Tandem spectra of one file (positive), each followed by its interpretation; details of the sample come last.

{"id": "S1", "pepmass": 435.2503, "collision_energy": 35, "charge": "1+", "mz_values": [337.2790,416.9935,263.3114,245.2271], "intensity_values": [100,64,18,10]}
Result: Ion formula probably C21H40O7P+. Some main peaks are unassigned, so the spectrum may be mixed. Retention 2029 s.

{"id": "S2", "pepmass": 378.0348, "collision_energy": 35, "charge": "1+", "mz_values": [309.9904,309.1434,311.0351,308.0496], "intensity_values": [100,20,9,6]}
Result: Likely inorganic or metal-containing ion. This scan alone may not settle the call. (p = 0.78). Retention 2036 s.

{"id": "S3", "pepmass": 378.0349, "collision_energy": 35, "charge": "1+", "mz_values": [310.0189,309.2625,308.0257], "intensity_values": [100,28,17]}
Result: Likely inorganic or metal-containing ion. This scan alone may not settle the call. (p = 0.78). Retention 2029 s.

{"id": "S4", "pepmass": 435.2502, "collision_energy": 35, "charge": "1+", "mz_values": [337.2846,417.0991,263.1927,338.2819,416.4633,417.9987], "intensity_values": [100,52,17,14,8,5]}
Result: Ion formula probably C21H40O7P+. This scan alone may not settle the call. Some main peaks are unassigned, so the spectrum may be mixed. Retention 2032 s.

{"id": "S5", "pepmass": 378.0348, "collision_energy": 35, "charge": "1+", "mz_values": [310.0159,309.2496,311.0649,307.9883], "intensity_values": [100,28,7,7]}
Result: Likely inorganic or metal-containing ion. This scan alone may not settle the call. (p = 0.78). Retention 2033 s.

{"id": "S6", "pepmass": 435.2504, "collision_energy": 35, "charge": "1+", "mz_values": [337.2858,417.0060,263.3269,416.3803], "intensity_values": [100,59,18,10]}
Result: Ion formula probably C21H40O7P+. This scan alone may not settle the call. Some main peaks are unassigned, so the spectrum may be mixed. Retention 2034 s.

{"id": "S7", "pepmass": 435.2503, "collision_energy": 35, "charge": "1+", "mz_values": [337.2707,416.9892,263.2664,338.2997,245.2783], "intensity_values": [100,64,17,12,9], "assignment": ["C21H37O3+","","","",""]}
Result: Tentatively the lipid LPA 18:2 (C21H39O7P, [M+H]+). This scan alone may not settle the call. (p = 0.69). Retention 2030 s.

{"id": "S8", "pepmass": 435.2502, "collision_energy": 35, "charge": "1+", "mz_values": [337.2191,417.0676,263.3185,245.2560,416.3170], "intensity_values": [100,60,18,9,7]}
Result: Ion formula probably C21H40O7P+. This scan alone may not settle the call. Retention 2031 s.

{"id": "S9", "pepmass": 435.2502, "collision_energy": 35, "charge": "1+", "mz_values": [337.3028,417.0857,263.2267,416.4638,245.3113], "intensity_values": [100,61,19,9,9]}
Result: Ion formula probably C21H40O7P+. This scan alone may not settle the call. Some main peaks are unassigned, so the spectrum may be mixed. Retention 2032 s.

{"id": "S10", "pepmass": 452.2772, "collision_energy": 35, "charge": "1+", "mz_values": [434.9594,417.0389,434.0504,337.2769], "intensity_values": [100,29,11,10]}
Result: Ion formula probably C21H43NO7P+. This ion alone may not settle the call. Some main peaks are unassigned, so the spectrum may be mixed. Retention 2035 s.

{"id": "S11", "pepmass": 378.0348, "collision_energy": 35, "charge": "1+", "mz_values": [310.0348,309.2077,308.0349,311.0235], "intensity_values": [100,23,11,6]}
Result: Likely inorganic or metal-containing ion. This scan alone may not settle the call. (p = 0.78). Retention 2031 s.

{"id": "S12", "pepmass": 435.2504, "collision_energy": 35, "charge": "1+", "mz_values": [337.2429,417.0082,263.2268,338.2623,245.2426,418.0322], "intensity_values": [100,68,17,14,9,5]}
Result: Ion formula probably C21H40O7P+. This scan alone may not settle the call. Some main peaks are unassigned, so the spectrum may be mixed. Retention 2035 s.

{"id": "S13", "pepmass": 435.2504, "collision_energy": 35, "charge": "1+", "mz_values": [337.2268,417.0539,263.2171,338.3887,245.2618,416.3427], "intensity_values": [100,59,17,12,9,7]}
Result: Tentatively the lipid LPA 18:2 (C21H39O7P, [M+H]+). This scan alone may not settle the call. (p = 0.69). Retention 2028 s.

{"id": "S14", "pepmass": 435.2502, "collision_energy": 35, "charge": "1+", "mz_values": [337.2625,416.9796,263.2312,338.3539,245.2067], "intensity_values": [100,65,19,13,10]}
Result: Ion formula probably C21H40O7P+. This scan alone may not settle the call. Some main peaks are unassigned, so the spectrum may be mixed. Retention 2033 s.

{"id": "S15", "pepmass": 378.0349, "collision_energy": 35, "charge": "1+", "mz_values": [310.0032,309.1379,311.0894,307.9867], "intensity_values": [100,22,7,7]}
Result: Likely inorganic or metal-containing ion. This scan alone may not settle the call. (p = 0.78). Retention 2035 s.

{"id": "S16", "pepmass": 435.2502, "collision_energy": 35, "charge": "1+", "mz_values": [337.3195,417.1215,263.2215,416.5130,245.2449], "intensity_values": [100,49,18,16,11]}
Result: Ion formula probably C21H40O7P+. This scan alone may not settle the call. Some main peaks are unassigned, so the spectrum may be mixed. Retention 2036 s.

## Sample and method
Listed for the study as a whole: Jatropha curcas, blank sample
Acquired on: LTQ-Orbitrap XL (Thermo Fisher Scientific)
Sample: isolate: KDRI2022_SE15_JC0002; tissue: fruit; dev stage: stage 2; organism: Jatropha curcas
Project: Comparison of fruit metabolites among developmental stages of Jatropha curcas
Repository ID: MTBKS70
